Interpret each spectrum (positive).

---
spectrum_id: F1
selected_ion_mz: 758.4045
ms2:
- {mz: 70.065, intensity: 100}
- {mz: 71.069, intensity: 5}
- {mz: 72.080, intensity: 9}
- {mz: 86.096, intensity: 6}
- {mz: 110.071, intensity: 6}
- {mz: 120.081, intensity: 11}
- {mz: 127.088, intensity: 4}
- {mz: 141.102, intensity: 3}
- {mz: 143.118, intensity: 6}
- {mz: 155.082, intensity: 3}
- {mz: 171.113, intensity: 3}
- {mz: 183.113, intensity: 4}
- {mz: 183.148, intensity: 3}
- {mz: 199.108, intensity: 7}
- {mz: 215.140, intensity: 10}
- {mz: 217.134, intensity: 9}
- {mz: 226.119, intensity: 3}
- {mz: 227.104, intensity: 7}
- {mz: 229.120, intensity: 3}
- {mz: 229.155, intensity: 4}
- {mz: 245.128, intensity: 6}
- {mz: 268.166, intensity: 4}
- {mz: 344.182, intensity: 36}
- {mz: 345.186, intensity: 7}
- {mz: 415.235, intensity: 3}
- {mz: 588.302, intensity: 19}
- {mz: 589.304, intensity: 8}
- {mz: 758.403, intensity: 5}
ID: Small ions: 143.118 C7H15N2O+, 120.081 C8H10N+, 86.096 C5H12N+, 72.080 C4H10N+, 70.065 C4H8N+. Often a marker: 70.065 (proline immonium); isomers are possible. Retention 9.4 min.

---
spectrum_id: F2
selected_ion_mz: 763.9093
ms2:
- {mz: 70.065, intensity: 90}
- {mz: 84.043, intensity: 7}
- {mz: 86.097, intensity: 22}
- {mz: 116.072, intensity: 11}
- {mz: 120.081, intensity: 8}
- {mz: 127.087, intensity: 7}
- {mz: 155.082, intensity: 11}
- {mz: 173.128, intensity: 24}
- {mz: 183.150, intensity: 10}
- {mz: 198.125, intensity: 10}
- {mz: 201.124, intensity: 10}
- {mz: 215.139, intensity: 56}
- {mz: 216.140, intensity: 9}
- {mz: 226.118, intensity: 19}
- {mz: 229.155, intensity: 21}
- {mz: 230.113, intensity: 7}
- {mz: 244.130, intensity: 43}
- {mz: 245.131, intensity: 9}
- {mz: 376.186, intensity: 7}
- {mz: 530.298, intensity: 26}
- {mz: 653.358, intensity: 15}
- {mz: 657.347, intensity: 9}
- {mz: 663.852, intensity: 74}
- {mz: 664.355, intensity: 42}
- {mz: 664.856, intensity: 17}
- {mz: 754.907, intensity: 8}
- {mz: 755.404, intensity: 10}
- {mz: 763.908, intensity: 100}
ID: Small ions: 155.082 C7H11N2O2+, 127.087 C6H11N2O+, 120.081 C8H10N+, 86.097 C5H12N+, 70.065 C4H8N+. Often a marker: 86.097 (leucine or isoleucine immonium), 70.065 (proline immonium); isomers are possible. Retention 9.4 min.

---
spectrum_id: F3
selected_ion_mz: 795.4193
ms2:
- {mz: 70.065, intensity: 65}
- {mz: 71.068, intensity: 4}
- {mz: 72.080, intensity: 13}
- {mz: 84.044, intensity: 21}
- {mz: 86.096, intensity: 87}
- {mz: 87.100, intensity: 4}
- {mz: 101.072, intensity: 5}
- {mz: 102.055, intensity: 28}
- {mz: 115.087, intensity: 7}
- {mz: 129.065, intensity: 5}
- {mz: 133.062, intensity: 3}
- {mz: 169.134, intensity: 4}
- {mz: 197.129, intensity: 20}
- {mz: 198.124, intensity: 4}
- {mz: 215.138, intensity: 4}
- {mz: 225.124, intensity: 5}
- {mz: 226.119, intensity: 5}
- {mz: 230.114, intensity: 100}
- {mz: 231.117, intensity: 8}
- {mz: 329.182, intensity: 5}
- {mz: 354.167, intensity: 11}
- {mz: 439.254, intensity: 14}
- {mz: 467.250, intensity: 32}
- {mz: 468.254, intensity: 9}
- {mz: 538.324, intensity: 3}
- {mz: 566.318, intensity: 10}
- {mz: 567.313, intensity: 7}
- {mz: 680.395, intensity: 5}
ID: Small ions: 115.087 C5H11N2O+, 102.055 C4H8NO2+, 86.096 C5H12N+, 84.044 C4H6NO+, 72.080 C4H10N+, 70.065 C4H8N+. Often a marker: 86.096 (leucine or isoleucine immonium), 84.044 (glutamate or glutamine fragment), 70.065 (proline immonium); isomers are possible. Retention 9.4 min.

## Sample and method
Source: Pseudomonas aeruginosa
Instrument: timsTOF Pro
Study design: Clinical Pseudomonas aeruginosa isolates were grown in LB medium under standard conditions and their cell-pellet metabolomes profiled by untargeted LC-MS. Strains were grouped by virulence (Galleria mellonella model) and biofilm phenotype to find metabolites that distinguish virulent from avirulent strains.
Strain: isolate ESP027
Time: grown to OD600 about 2
Medium: LB medium
Extract: methanol
Material: bacterial cell pellet
Method: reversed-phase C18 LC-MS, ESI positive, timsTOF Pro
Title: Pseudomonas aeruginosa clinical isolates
